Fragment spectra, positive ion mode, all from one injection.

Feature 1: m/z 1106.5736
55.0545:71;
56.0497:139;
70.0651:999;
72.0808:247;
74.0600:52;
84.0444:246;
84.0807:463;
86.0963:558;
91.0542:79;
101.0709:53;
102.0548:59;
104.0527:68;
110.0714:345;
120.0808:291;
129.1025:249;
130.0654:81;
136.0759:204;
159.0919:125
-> By mass alone: 159.0919 C10H11N2+, 136.0759 C8H10NO+, 130.0654 C9H8N+, 110.0714 C5H8N3+, 102.0548 C4H8NO2+, 101.0709 C4H9N2O+, 91.0542 C7H7+, 86.0963 C5H12N+, 84.0807 C5H10N+, 84.0444 C4H6NO+, 74.0600 C3H8NO+, 72.0808 C4H10N+, 70.0651 C4H8N+, 56.0497 C3H6N+, 55.0545 C4H7+. It comes off at 5.0 min.

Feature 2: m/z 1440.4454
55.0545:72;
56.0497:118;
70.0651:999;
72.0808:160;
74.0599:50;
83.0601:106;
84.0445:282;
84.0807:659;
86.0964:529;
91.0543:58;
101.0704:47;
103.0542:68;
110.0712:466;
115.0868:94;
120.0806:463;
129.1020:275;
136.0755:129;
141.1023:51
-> By mass alone: 141.1023 C7H13N2O+, 136.0755 C8H10NO+, 115.0868 C5H11N2O+, 110.0712 C5H8N3+, 103.0542 C8H7+, 91.0543 C7H7+, 86.0964 C5H12N+, 84.0807 C5H10N+, 84.0445 C4H6NO+, 83.0601 C4H7N2+, 74.0599 C3H8NO+, 72.0808 C4H10N+, 70.0651 C4H8N+, 56.0497 C3H6N+, 55.0545 C4H7+. It comes off at 5.0 min.

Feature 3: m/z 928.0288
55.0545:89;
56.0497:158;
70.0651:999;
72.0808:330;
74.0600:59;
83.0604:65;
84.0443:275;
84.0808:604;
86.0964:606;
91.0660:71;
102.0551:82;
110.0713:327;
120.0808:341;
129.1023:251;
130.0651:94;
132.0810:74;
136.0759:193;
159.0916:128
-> By mass alone: 159.0916 C10H11N2+, 136.0759 C8H10NO+, 132.0810 C9H10N+, 130.0651 C9H8N+, 110.0713 C5H8N3+, 102.0551 C4H8NO2+, 86.0964 C5H12N+, 84.0808 C5H10N+, 84.0443 C4H6NO+, 83.0604 C4H7N2+, 74.0600 C3H8NO+, 72.0808 C4H10N+, 70.0651 C4H8N+, 56.0497 C3H6N+, 55.0545 C4H7+. It comes off at 5.0 min.

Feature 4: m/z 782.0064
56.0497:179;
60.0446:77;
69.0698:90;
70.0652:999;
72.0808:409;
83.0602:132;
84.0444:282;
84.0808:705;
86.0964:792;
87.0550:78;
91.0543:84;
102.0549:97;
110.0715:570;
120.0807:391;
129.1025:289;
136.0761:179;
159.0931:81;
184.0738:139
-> By mass alone: 136.0761 C8H10NO+, 110.0715 C5H8N3+, 102.0549 C4H8NO2+, 91.0543 C7H7+, 87.0550 C3H7N2O+, 86.0964 C5H12N+, 84.0808 C5H10N+, 84.0444 C4H6NO+, 83.0602 C4H7N2+, 72.0808 C4H10N+, 70.0652 C4H8N+, 69.0698 C5H9+, 60.0446 C2H6NO+, 56.0497 C3H6N+. It comes off at 5.0 min.

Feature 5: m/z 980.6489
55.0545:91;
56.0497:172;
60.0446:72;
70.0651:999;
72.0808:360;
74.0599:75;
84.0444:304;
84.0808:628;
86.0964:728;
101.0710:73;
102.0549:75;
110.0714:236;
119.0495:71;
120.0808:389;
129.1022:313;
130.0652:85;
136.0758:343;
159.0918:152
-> By mass alone: 159.0918 C10H11N2+, 136.0758 C8H10NO+, 130.0652 C9H8N+, 110.0714 C5H8N3+, 102.0549 C4H8NO2+, 101.0710 C4H9N2O+, 86.0964 C5H12N+, 84.0808 C5H10N+, 84.0444 C4H6NO+, 74.0599 C3H8NO+, 72.0808 C4H10N+, 70.0651 C4H8N+, 60.0446 C2H6NO+, 56.0497 C3H6N+, 55.0545 C4H7+. It comes off at 5.0 min.

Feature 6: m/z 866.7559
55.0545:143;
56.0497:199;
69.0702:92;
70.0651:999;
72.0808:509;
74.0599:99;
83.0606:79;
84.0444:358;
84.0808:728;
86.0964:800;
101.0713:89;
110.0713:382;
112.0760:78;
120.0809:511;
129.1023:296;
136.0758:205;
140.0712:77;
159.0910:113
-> By mass alone: 140.0712 C7H10NO2+, 136.0758 C8H10NO+, 112.0760 C6H10NO+, 110.0713 C5H8N3+, 101.0713 C4H9N2O+, 86.0964 C5H12N+, 84.0808 C5H10N+, 84.0444 C4H6NO+, 83.0606 C4H7N2+, 74.0599 C3H8NO+, 72.0808 C4H10N+, 70.0651 C4H8N+, 69.0702 C5H9+, 56.0497 C3H6N+, 55.0545 C4H7+. It comes off at 5.0 min.

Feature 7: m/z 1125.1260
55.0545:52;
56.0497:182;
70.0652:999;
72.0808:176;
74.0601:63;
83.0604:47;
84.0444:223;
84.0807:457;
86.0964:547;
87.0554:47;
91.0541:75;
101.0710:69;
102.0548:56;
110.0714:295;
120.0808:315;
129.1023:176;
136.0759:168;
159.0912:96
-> By mass alone: 159.0912 C10H11N2+, 136.0759 C8H10NO+, 110.0714 C5H8N3+, 102.0548 C4H8NO2+, 101.0710 C4H9N2O+, 91.0541 C7H7+, 86.0964 C5H12N+, 84.0807 C5H10N+, 84.0444 C4H6NO+, 74.0601 C3H8NO+, 72.0808 C4H10N+, 70.0652 C4H8N+, 56.0497 C3H6N+, 55.0545 C4H7+. It comes off at 5.0 min.

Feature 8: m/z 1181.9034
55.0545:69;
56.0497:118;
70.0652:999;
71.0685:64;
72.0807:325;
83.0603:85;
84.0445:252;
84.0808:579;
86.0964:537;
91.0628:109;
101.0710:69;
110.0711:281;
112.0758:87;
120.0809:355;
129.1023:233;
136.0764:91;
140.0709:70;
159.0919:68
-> By mass alone: 159.0919 C10H11N2+, 140.0709 C7H10NO2+, 112.0758 C6H10NO+, 110.0711 C5H8N3+, 101.0710 C4H9N2O+, 86.0964 C5H12N+, 84.0808 C5H10N+, 84.0445 C4H6NO+, 83.0603 C4H7N2+, 72.0807 C4H10N+, 70.0652 C4H8N+, 56.0497 C3H6N+, 55.0545 C4H7+. It comes off at 5.1 min.

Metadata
Source: Mus musculus
Instrument: Q Exactive
Material: liver
Extract: 70% methanol
Dataset: BAAT knockout mouse metabolome
